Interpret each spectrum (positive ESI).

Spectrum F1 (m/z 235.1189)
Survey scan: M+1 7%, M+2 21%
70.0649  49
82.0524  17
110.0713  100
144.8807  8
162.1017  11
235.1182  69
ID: Likely Cyclo(his-pro), O=C1C(Cc2cnc[nH]2)N=C(O)C2CCCN12 (C11H14N4O2, [M+H]+). Class: Carboxylic acids and derivatives. Estimated probability 0.85. Retention 1017 s. Collision energy 50.
Chance of each structure for C11H14N4O2 [M+H]+: Cyclo(his-pro), O=C1C(Cc2cnc[nH]2)N=C(O)C2CCCN12 (0.85); other (0.15)
Fragment ions: m/z 70.0649 C4H8N+ pyrrolinium (proline/pyrrolidine immonium); m/z 110.0713 C5H8N3+ histidine immonium; m/z 162.1017 C9H12N3+ (loss of C2H3NO2); m/z 235.1182 C11H15N4O2+ (precursor)

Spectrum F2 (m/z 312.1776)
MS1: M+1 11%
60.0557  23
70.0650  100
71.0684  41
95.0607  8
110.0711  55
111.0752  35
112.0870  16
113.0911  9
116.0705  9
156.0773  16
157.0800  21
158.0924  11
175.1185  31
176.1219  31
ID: Ion C12H22N7O3+, likely [M+H]+ of C12H21N7O3; structure open. Estimated probability 0.84. Retention 1017 s. Collision energy 50.
Chance of each structure for C12H21N7O3 [M+H]+: arginylhistidine, N=C(N)NCCCC(N)C(=O)NC(Cc1cnc[nH]1)C(=O)O (0.30); histidylarginine, NC(N)=NCCCC(NC(=O)C(N)Cc1cnc[nH]1)C(=O)O (0.07); NC(N)=NCCCC(N)C(=O)n1cnc(CC(N)C(=O)O)c1 (0.05); other (0.58)
Fragment ions: m/z 70.0650 C4H8N+; m/z 95.0607 C5H7N2+; m/z 110.0711 C5H8N3+; m/z 112.0870 C5H10N3+; m/z 116.0705 C5H10NO2+; m/z 156.0773 C6H10N3O2+; m/z 158.0924 C6H12N3O2+; m/z 175.1185 C6H15N4O2+

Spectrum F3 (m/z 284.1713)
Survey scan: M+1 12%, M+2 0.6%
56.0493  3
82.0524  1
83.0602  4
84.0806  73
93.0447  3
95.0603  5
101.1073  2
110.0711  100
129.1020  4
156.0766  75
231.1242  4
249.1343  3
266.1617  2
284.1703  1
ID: Likely lysylhistidine, NCCCCC(N)C(=O)NC(Cc1cnc[nH]1)C(=O)O or a close isomer (C12H21N5O3, [M+H]+). Estimated probability 0.72. Retention 1017 s. Collision energy 50.
Chance of each structure for C12H21N5O3 [M+H]+: lysylhistidine, NCCCCC(N)C(=O)NC(Cc1cnc[nH]1)C(=O)O (0.72); other (0.28)
Fragment ions: m/z 83.0602 C4H7N2+; m/z 84.0806 C5H10N+; m/z 95.0603 C5H7N2+; m/z 110.0711 C5H8N3+; m/z 156.0766 C6H10N3O2+; m/z 231.1242 C12H15N4O+ (loss of 2 H2O + NH3); m/z 284.1703 C12H22N5O3+ (precursor)

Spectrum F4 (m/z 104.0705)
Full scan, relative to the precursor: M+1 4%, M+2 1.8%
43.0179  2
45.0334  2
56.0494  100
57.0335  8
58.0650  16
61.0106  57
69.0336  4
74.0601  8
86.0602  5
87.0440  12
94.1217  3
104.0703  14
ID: Ion C4H10NO2+, likely [M+H]+ of C4H9NO2; structure open. Estimated probability 0.86. Retention 1017 s. Collision energy 50.
Chance of each structure for C4H9NO2 [M+H]+: (3-aminooxetan-3-yl)methanol, NC1(CO)COC1 (0.11); other (0.89)
Fragment ions: m/z 56.0494 C3H6N+ (loss of CH4O2); m/z 57.0335 C3H5O+ (loss of CH5NO); m/z 58.0650 C3H8N+ (loss of CH2O2); m/z 69.0336 C4H5O+ (loss of H2O + NH3); m/z 74.0601 C3H8NO+ (loss of CH2O); m/z 86.0602 C4H8NO+ (loss of H2O); m/z 87.0440 C4H7O2+ (loss of NH3); m/z 104.0703 C4H10NO2+ (precursor)

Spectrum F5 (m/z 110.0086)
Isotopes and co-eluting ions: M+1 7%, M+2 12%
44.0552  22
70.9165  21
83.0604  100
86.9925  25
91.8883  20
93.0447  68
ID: Likely magnesium adduct ion: MgC3H4NO2+. This scan alone may not settle the call. Estimated probability 0.79. Retention 1017 s. Collision energy 50.

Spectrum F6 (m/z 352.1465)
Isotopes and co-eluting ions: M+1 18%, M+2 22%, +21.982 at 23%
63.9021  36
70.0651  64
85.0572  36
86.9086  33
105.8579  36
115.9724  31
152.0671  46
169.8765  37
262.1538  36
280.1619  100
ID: Best ion formula, uncertain: C17H20F2N3O3+. Some main peaks are unassigned, so the spectrum may be mixed. Retention 1018 s. Collision energy 50.

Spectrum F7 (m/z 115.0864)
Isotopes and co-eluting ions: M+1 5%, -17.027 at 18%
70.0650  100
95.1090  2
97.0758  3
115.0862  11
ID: Composition C5H11N2O+; not identified further. Class: Carboxylic acids and derivatives. Estimated probability 1.00. Retention 1018 s. Collision energy 50.
Chance of each structure: Ornithine, NCCCC(N)C(=O)O as [M+H-H2O]+ (0.30); prolinamide, NC(=O)C1CCCN1 as [M+H]+ (0.06); 3-aminopiperidin-2-one, NC1CCCNC1=O as [M+H]+ (0.03); other (0.61)
Fragment ions: m/z 70.0650 C4H8N+ (loss of CH3NO); m/z 115.0862 C5H11N2O+ (precursor)

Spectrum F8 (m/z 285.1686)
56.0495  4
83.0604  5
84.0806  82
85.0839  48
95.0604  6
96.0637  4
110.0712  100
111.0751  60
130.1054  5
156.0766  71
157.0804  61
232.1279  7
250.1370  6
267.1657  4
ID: Low-mass fragments fit 156.0766 C6H10N3O2+, 110.0712 C5H8N3+, 95.0604 C5H7N2+, 84.0806 C5H10N+, 83.0604 C4H7N2+. The spectrum may be mixed. Retention 1018 s. Collision energy 50.

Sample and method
Organism: Escherichia coli
Acquired on: Thermo Orbitrap Exploris 240
This injection: strain: clinical isolate; dose: 4x MIC; material: culture supernatant; time: 0 h
Data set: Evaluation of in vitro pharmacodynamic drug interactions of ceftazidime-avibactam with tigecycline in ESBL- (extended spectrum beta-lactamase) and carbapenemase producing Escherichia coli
